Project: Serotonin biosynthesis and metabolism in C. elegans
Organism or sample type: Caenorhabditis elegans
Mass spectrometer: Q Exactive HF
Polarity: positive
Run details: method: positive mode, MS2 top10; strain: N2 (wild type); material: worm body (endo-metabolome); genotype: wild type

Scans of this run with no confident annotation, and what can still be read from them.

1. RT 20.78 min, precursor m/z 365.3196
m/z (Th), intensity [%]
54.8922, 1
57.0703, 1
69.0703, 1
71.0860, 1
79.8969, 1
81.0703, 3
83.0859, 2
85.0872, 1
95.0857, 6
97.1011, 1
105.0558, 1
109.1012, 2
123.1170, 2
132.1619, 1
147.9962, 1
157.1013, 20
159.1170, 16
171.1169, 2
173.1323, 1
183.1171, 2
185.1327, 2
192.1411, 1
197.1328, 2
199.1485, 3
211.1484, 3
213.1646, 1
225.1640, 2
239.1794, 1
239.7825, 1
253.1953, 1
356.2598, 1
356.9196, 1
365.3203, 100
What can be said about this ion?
Ion formula probably C27H41+.
Fragment ions: m/z 57.0703 C4H9+ | m/z 69.0703 C5H9+ | m/z 71.0860 C5H11+ | m/z 81.0703 C6H9+ | m/z 83.0859 C6H11+ | m/z 95.0857 C7H11+ | m/z 97.1011 C7H13+ | m/z 109.1012 C8H13+ | m/z 123.1170 C9H15+ | m/z 157.1013 C12H13+ | m/z 159.1170 C12H15+ | m/z 171.1169 C13H15+ (C14H26 lost) | m/z 173.1323 C13H17+ (C14H24 lost) | m/z 183.1171 C14H15+ (C13H26 lost) | m/z 185.1327 C14H17+ (C13H24 lost) | m/z 197.1328 C15H17+ (C12H24 lost) | m/z 199.1485 C15H19+ (C12H22 lost) | m/z 211.1484 C16H19+ (C11H22 lost) | m/z 213.1646 C16H21+ (C11H20 lost) | m/z 225.1640 C17H21+ (C10H20 lost) | m/z 239.1794 C18H23+ (C9H18 lost) | m/z 253.1953 C19H25+ (C8H16 lost) | m/z 365.3203 C27H41+ precursor

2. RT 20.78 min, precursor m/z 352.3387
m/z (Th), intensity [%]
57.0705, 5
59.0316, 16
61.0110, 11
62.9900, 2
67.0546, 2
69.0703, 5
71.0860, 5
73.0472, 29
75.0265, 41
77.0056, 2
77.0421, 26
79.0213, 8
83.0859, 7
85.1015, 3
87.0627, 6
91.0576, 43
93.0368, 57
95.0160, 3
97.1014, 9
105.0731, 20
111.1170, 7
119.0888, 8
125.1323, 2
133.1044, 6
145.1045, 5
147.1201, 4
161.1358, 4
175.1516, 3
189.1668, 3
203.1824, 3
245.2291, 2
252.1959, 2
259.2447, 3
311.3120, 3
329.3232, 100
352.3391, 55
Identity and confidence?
Low-mass fragments fit 111.1170 C8H15+, 97.1014 C7H13+, 83.0859 C6H11+, 69.0703 C5H9+, 57.0705 C4H9+. No formula scored well. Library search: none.

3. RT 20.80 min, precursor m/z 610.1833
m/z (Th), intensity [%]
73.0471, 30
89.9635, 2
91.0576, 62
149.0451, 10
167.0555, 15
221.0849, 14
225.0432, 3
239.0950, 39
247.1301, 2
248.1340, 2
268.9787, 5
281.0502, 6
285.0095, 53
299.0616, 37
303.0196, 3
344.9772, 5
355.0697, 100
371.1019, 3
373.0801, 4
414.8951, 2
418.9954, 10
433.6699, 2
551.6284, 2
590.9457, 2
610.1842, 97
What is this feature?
Reads as siloxane background ion.

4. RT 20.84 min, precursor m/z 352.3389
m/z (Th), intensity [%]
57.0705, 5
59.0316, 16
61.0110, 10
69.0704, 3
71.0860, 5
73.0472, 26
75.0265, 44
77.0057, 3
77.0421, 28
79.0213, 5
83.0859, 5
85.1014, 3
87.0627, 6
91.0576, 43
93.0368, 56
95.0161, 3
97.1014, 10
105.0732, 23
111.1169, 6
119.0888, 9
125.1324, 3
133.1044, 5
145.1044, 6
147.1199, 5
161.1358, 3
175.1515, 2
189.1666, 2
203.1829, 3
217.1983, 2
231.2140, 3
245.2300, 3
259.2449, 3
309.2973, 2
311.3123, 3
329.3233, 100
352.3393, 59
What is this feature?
Low-mass fragments fit 111.1169 C8H15+, 97.1014 C7H13+, 71.0860 C5H11+, 57.0705 C4H9+. No formula scored well. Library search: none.

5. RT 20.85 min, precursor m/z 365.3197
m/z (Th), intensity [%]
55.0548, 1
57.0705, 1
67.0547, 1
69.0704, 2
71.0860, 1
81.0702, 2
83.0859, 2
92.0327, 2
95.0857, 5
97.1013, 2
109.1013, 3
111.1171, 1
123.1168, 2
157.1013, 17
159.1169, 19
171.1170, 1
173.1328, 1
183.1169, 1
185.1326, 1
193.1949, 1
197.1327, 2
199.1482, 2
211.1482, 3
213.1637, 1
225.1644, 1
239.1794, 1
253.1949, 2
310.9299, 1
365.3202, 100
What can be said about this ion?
Ion formula probably C27H41+.
Fragment ions: m/z 57.0705 C4H9+ | m/z 69.0704 C5H9+ | m/z 81.0702 C6H9+ | m/z 83.0859 C6H11+ | m/z 95.0857 C7H11+ | m/z 97.1013 C7H13+ | m/z 109.1013 C8H13+ | m/z 111.1171 C8H15+ | m/z 123.1168 C9H15+ | m/z 157.1013 C12H13+ | m/z 159.1169 C12H15+ | m/z 171.1170 C13H15+ (C14H26 lost) | m/z 173.1328 C13H17+ (C14H24 lost) | m/z 183.1169 C14H15+ (C13H26 lost) | m/z 185.1326 C14H17+ (C13H24 lost) | m/z 197.1327 C15H17+ (C12H24 lost) | m/z 199.1482 C15H19+ (C12H22 lost) | m/z 211.1482 C16H19+ (C11H22 lost) | m/z 213.1637 C16H21+ (C11H20 lost) | m/z 225.1644 C17H21+ (C10H20 lost) | m/z 239.1794 C18H23+ (C9H18 lost) | m/z 253.1949 C19H25+ (C8H16 lost) | m/z 365.3202 C27H41+ precursor

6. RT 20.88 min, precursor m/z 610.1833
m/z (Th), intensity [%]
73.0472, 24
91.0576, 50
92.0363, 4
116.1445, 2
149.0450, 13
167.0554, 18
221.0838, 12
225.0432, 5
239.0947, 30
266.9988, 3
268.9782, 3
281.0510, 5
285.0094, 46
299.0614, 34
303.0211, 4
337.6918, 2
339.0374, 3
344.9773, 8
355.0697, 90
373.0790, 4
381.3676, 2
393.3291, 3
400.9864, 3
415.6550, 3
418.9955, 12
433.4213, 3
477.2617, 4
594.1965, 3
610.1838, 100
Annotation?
Reads as siloxane background ion.

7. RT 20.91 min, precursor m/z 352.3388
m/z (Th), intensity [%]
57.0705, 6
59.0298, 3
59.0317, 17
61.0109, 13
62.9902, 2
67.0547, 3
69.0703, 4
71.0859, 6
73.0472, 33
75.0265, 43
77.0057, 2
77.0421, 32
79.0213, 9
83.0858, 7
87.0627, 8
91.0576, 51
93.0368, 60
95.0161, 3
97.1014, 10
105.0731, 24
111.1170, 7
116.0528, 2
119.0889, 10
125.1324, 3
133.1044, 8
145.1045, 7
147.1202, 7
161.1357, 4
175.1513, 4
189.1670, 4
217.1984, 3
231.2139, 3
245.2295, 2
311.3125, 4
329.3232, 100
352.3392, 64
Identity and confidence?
Low-mass fragments fit 111.1170 C8H15+, 97.1014 C7H13+, 83.0858 C6H11+, 71.0859 C5H11+, 57.0705 C4H9+. No formula scored well. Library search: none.

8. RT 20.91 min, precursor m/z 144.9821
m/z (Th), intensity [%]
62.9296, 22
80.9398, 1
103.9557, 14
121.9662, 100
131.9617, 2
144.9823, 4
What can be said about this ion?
Reads as inorganic or metal-containing ion.

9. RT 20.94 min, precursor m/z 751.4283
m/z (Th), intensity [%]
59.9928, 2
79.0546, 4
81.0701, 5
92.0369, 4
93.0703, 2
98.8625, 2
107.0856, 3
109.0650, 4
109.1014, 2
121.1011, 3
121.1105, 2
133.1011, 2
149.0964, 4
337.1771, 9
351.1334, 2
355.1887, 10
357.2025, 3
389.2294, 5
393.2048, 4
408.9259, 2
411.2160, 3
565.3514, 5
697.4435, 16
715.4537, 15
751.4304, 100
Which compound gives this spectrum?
Losses from the precursor: HCl to 715.4537. Low-mass fragments fit 149.0964 C10H13O+, 133.1011 C10H13+, 121.1011 C9H13+, 109.1014 C8H13+, 109.0650 C7H9O+, 107.0856 C8H11+, 93.0703 C7H9+, 81.0701 C6H9+, 79.0546 C6H7+. No formula scored well. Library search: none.

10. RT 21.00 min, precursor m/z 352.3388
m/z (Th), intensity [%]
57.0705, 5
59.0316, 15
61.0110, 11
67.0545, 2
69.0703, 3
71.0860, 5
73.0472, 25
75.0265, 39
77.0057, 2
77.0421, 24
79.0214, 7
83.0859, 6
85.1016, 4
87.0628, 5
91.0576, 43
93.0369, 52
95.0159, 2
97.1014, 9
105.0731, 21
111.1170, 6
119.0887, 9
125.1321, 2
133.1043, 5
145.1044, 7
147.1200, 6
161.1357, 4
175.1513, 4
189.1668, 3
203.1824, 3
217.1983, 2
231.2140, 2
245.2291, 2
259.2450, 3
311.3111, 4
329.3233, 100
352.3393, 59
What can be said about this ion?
Low-mass fragments fit 111.1170 C8H15+, 97.1014 C7H13+, 83.0859 C6H11+, 57.0705 C4H9+. No formula scored well. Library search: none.

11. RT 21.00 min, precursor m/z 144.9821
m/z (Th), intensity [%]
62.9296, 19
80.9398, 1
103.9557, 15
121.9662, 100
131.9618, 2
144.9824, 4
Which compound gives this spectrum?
Reads as inorganic or metal-containing ion.

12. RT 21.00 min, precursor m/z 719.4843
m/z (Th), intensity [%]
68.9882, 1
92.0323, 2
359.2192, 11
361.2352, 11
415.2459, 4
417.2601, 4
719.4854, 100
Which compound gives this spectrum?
Ranked ion formulas (unconfirmed): C40H67N2O9+ 0.10. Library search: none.

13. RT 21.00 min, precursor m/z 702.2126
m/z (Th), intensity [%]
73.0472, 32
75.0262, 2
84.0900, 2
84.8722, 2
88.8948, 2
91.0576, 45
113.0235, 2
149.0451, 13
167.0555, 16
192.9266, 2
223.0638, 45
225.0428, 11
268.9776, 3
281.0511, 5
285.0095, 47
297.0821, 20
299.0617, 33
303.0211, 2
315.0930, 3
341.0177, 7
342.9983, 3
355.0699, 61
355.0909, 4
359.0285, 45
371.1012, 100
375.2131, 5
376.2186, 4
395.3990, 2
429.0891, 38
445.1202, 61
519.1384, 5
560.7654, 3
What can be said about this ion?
Reads as siloxane background ion.

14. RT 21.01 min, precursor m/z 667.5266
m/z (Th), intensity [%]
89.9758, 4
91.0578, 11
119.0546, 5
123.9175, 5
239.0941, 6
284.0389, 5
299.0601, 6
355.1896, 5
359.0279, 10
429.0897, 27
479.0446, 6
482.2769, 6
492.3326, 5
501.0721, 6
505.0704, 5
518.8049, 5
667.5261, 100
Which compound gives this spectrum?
Reads as siloxane background ion. This scan alone may not settle the call.

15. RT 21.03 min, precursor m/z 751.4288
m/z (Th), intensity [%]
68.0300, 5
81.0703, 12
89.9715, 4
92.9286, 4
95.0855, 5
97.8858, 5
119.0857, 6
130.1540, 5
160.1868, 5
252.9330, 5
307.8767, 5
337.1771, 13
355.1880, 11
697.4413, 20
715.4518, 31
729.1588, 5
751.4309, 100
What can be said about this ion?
Losses from the precursor: HCl to 715.4518. Low-mass fragments fit 119.0857 C9H11+, 95.0855 C7H11+, 81.0703 C6H9+. No formula scored well. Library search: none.
